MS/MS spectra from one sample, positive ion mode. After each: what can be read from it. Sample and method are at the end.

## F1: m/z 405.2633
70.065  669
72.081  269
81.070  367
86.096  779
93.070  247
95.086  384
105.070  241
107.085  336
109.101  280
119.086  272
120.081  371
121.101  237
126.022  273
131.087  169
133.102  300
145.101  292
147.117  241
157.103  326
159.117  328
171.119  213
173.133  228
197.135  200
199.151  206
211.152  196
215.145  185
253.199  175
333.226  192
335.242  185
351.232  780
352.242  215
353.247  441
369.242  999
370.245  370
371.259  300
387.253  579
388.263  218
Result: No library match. No formula scored well. Losses from the precursor: H2O to 387.253, 2 H2O to 369.242, 3 H2O to 351.232. By mass alone: 173.133 C13H17+, 159.117 C12H15+, 147.117 C11H15+, 145.101 C11H13+, 133.102 C10H13+, 121.101 C9H13+, 120.081 C8H10N+, 119.086 C9H11+, 109.101 C8H13+, 107.085 C8H11+, 105.070 C8H9+, 95.086 C7H11+, 93.070 C7H9+, 86.096 C5H12N+, 81.070 C6H9+, 72.081 C4H10N+, 70.065 C4H8N+. RT 192 s.

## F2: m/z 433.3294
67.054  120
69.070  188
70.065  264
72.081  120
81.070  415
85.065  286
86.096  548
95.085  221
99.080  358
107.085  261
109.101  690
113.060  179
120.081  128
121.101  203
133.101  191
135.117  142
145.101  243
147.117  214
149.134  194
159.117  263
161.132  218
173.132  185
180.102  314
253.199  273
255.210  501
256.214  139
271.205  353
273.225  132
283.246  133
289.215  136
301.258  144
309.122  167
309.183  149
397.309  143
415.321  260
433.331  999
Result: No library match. Candidate ion formulas, none certain: C22H45N2O6+ 0.10. Losses from the precursor: H2O to 415.321, 2 H2O to 397.309. By mass alone: 173.132 C13H17+, 161.132 C12H17+, 159.117 C12H15+, 147.117 C11H15+, 145.101 C11H13+, 135.117 C10H15+, 133.101 C10H13+, 121.101 C9H13+, 120.081 C8H10N+, 109.101 C8H13+, 107.085 C8H11+, 95.085 C7H11+, 86.096 C5H12N+, 81.070 C6H9+, 72.081 C4H10N+, 70.065 C4H8N+, 69.070 C5H9+, 67.054 C5H7+. RT 192 s.

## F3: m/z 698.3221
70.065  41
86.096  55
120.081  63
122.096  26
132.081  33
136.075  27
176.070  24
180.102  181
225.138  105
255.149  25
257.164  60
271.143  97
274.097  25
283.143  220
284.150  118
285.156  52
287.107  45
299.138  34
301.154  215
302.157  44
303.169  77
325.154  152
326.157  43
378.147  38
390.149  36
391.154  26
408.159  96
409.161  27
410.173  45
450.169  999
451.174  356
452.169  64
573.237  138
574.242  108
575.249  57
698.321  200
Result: C35H48N5O8S+; most likely C35H47N5O8S as [M+H]+. No structure assigned. Class: Tetrapyrroles and derivatives. RT 192 s.
Assigned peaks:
  70.065 = C4H8N+
  86.096 = C5H12N+
  120.081 = C8H10N+
  180.102 = C10H14NO2+
  257.164 = C16H21N2O+
  408.159 = C19H26N3O5S+
  452.169 = C25H26NO7+
  573.237 = C28H37N4O7S+
  574.242 = C33H36NO8+
  698.321 = precursor

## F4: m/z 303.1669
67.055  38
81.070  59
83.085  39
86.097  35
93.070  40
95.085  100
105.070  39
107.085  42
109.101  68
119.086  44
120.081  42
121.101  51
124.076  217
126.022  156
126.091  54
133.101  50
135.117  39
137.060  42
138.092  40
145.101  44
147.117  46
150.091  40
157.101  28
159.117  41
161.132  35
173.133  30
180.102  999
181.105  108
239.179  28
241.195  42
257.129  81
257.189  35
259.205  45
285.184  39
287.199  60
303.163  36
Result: C17H23N2O3+; most likely C17H22N2O3 as [M+H]+. No structure assigned. RT 192 s.
Assigned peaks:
  81.070 = C6H9+
  95.085 = C7H11+
  107.085 = C8H11+
  109.101 = C8H13+
  119.086 = C9H11+
  120.081 = C8H10N+
  121.101 = C9H13+
  124.076 = C7H10NO+
  126.091 = C7H12NO+
  133.101 = C10H13+
  137.060 = C8H9O2+
  145.101 = C11H13+
  147.117 = C11H15+
  159.117 = C12H15+
  180.102 = C10H14NO2+
  257.129 = C15H17N2O2+ (C2H6O lost)

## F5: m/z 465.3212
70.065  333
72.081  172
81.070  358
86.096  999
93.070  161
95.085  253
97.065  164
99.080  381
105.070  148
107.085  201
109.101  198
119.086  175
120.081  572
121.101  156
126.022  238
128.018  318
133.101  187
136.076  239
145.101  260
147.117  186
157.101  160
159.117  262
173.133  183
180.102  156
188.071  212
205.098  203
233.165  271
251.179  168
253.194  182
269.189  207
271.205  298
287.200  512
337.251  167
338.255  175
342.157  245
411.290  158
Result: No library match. No formula scored well. Losses from the precursor: 3 H2O to 411.290. By mass alone: 173.133 C13H17+, 159.117 C12H15+, 157.101 C12H13+, 147.117 C11H15+, 145.101 C11H13+, 133.101 C10H13+, 121.101 C9H13+, 120.081 C8H10N+, 119.086 C9H11+, 109.101 C8H13+, 107.085 C8H11+, 105.070 C8H9+, 95.085 C7H11+, 93.070 C7H9+, 86.096 C5H12N+, 81.070 C6H9+, 72.081 C4H10N+, 70.065 C4H8N+. RT 192 s.

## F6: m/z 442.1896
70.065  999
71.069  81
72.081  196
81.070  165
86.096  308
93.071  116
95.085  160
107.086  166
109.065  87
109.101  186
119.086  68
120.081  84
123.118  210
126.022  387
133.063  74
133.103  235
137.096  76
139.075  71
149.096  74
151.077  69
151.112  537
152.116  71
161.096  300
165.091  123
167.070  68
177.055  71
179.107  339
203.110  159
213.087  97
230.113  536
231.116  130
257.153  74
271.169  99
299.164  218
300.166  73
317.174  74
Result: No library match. Candidate ion formulas, none certain: C21H32NO7S+ 0.36. By mass alone: 120.081 C8H10N+, 119.086 C9H11+, 109.101 C8H13+, 107.086 C8H11+, 95.085 C7H11+, 93.071 C7H9+, 86.096 C5H12N+, 81.070 C6H9+, 72.081 C4H10N+, 70.065 C4H8N+. RT 193 s.

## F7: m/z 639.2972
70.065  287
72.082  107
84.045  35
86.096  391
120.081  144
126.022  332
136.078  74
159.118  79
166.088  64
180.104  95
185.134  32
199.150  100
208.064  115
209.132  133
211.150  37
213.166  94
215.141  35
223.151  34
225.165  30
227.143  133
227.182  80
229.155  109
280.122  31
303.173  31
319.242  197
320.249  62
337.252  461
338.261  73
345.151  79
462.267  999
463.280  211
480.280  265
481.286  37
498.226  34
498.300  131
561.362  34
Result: Ion formula probably C28H51N2O10S2+. RT 194 s.
Candidates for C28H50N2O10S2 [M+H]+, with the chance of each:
  CC(CCC(=O)NCCS(=O)(=O)O)C1CCC2C3C(O)CC4CC(OS(=O)(=O)OCCN)CCC4(C)C3CC(O)C12C (in silico) (0.10)
  none of these (0.90)
Assigned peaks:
  70.065 = C4H8N+
  72.082 = C4H10N+
  86.096 = C5H12N+
  120.081 = C8H10N+
  126.022 = C2H8NO3S+
  180.104 = C7H18NO2S+
  199.150 = C12H23S+
  208.064 = C7H14NO4S+
  213.166 = C13H25S+
  227.143 = C16H19O+
  227.182 = C14H27S+
  229.155 = C11H21N2O3+

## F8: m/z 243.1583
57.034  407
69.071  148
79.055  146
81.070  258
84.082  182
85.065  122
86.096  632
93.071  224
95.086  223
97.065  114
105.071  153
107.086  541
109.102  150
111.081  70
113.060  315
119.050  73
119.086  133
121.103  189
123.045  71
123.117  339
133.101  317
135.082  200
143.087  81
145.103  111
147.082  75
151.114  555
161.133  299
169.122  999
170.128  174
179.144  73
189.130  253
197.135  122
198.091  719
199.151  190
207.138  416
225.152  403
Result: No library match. No formula scored well. Losses from the precursor: 2 H2O to 207.138. By mass alone: 123.117 C9H15+, 111.081 C7H11O+, 109.102 C8H13+, 107.086 C8H11+, 97.065 C6H9O+, 95.086 C7H11+, 93.071 C7H9+, 86.096 C5H12N+, 85.065 C5H9O+, 84.082 C5H10N+, 81.070 C6H9+, 79.055 C6H7+, 69.071 C5H9+, 57.034 C3H5O+. RT 195 s.

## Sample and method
Sample origin: Mus musculus
Instrument: Q-Exactive
Preparation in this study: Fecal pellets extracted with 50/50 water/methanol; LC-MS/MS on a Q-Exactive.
This injection: medium: high-fat diet; latitude and longitude as deposited: 32.84 N, 117.26 W; dose: 8 weeks; cage: 3; genotype: LDLR knockout; material: feces; treatment: room air control; extract: 50/50 water/methanol; time: collection 12; setting: On counter
Title: Mouse Fecal Metabolites
MassIVE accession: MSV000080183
